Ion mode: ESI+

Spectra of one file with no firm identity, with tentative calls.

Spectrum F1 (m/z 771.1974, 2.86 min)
picco 771.197: 167 = C33H39O21+ (precursor); picco 625.140: 85 = C27H29O17+; picco 507.234: 36; picco 361.090: 39; picco 355.102: 36; picco 339.107: 71 = C16H19O8+;
picco 316.181: 31; picco 315.179: 226; picco 314.260: 46; picco 314.175: 1000 = C16H26O6+•; picco 279.094: 61; picco 224.128: 46;
picco 164.043: 61; picco 163.040: 527 = C9H7O3+; picco 148.048: 59; picco 147.045: 553 = C9H7O2+; picco 145.029: 73 = C9H5O2+; picco 135.044: 44 = C8H7O2+;
picco 130.967: 54; picco 119.050: 54 = C8H7O+; picco 118.087: 40; picco 96.962: 38
ID: Ion C33H39O21+, likely [M+H]+ of C33H38O21; structure open. Class: Flavonoids. A better scan would help confirm this.

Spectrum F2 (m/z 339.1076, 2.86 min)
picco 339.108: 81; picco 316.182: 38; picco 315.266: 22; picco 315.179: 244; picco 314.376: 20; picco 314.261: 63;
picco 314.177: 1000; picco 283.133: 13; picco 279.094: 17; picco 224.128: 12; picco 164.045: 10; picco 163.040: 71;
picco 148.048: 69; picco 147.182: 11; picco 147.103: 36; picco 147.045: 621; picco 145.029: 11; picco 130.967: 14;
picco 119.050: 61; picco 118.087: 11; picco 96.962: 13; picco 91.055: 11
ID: Ion C16H19O8+, likely [M+H]+ of C16H18O8; structure open. Some main peaks are unassigned, so the spectrum may be mixed.

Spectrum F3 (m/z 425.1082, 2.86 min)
picco 264.059: 160; picco 263.056: 996 = C13H11O6+; picco 217.050: 296 = C12H9O4+; picco 200.043: 138; picco 199.039: 1000 = C12H7O3+; picco 189.055: 468 = C11H9O3+;
picco 173.059: 77; picco 172.048: 83; picco 171.044: 576 = C11H7O2+; picco 163.039: 103 = C9H7O3+; picco 161.060: 282 = C10H9O2+; picco 155.049: 62 = C11H7O+;
picco 147.044: 96 = C9H7O2+; picco 144.054: 85; picco 143.050: 637 = C10H7O+; picco 133.066: 77 = C9H9O+; picco 125.024: 54 = C6H5O3+; picco 123.044: 100 = C7H7O2+;
picco 116.059: 68; picco 115.055: 500 = C9H7+; picco 97.030: 73 = C5H5O2+; picco 85.029: 119 = C4H5O2+
ID: Tentatively O=c1oc(C=Cc2ccc(O)c(O)c2)cc(O)c1OC1OC(CO)C(O)C(O)C1O or a related isomer (C19H20O11, [M+H]+).
Ranked candidates for C19H20O11 [M+H]+: O=c1oc(C=Cc2ccc(O)c(O)c2)cc(O)c1OC1OC(CO)C(O)C(O)C1O 16%; O=c1oc(C=Cc2ccc(O)c(O)c2)cc(OC2OC(CO)C(O)C(O)C2O)c1O (in silico) 4%; something else 80%

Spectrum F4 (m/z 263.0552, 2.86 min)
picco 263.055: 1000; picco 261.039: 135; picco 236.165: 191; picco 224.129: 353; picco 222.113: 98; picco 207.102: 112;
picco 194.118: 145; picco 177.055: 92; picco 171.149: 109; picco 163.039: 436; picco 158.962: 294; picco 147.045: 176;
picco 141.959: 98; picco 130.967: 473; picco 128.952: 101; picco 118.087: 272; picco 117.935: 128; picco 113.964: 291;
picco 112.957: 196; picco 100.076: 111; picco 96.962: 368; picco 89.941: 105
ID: The ion is C13H11O6+. A better scan would help confirm this. Some main peaks are unassigned, so the spectrum may be mixed.

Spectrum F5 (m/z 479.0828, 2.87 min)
picco 479.083: 1000 = C21H19O13+ (precursor); picco 426.110: 22; picco 425.108: 101; picco 305.055: 23; picco 304.054: 123; picco 303.133: 31;
picco 303.050: 697 = C15H11O7+; picco 302.038: 53; picco 301.035: 264 = C15H9O7+; picco 296.223: 89; picco 282.207: 109; picco 279.094: 47;
picco 273.040: 58 = C14H9O6+; picco 263.055: 95 = C13H11O6+; picco 224.128: 35; picco 191.143: 24; picco 147.045: 76 = C9H7O2+; picco 144.103: 32;
picco 130.967: 26; picco 130.087: 78; picco 118.087: 28; picco 96.961: 22
ID: [M+H]+ of C21H18O13; probably Quercetin-3-O-glucuronide, O=C(O)C1OC(Oc2c(-c3ccc(O)c(O)c3)oc3cc(O)cc(O)c3c2=O)C(O)C(O)C1O or a near isomer. Class: Flavonoids.
Ranked candidates for C21H18O13 [M+H]+: Quercetin-3-O-glucuronide, O=C(O)C1OC(Oc2c(-c3ccc(O)c(O)c3)oc3cc(O)cc(O)c3c2=O)C(O)C(O)C1O 6%; O=C(O)C1OC(Oc2c(O)cc(O)c3c(=O)c(O)c(-c4ccc(O)cc4)oc23)C(O)C(O)C1O 4%; something else 90%

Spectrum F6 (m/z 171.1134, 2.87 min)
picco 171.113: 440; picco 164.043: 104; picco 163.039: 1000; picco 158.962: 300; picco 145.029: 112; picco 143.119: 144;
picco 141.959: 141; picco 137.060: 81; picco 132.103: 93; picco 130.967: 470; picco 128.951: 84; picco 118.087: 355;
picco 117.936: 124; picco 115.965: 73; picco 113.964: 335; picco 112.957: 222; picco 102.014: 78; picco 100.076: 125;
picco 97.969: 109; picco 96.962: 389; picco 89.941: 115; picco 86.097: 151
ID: Best ion formula, uncertain: C8H15N2O2+. The call may need more than this one scan. Some main peaks are unassigned, so the spectrum may be mixed.

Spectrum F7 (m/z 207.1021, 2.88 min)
picco 207.102: 92 = C12H15O3+ (precursor); picco 194.118: 32; picco 189.091: 68 = C12H13O2+ loss of H2O; picco 164.045: 26; picco 163.040: 170 = C9H7O3+ loss of C3H8; picco 161.060: 39;
picco 158.962: 59; picco 151.076: 23; picco 148.048: 102; picco 147.103: 38; picco 147.045: 1000 = C9H7O2+ loss of C3H8O; picco 141.959: 24;
picco 137.060: 34; picco 130.967: 94; picco 119.050: 98 = C8H7O+ loss of C4H8O2; picco 118.087: 57; picco 117.935: 24; picco 113.964: 56;
picco 112.956: 41; picco 100.077: 24; picco 96.962: 78; picco 89.941: 25
ID: Ion C12H15O3+, likely [M+H]+ of C12H14O3; structure open.
Ranked candidates for C12H14O3 [M+H]+: 3-(4-propan-2-yloxyphenyl)prop-2-enoic acid, CC(C)Oc1ccc(C=CC(=O)O)cc1 15%; propan-2-yl (E)-3-(4-hydroxyphenyl)prop-2-enoate, CC(C)OC(=O)C=Cc1ccc(O)cc1 4%; something else 81%

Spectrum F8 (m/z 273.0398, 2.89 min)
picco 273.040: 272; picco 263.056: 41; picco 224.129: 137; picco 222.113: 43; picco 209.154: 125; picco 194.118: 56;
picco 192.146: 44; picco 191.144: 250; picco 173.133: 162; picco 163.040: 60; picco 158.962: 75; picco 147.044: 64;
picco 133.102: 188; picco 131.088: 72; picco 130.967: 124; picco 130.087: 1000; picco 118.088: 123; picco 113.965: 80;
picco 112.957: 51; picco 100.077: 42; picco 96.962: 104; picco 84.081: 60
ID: The ion is C14H9O6+. A better scan would help confirm this. Some main peaks are unassigned, so the spectrum may be mixed.
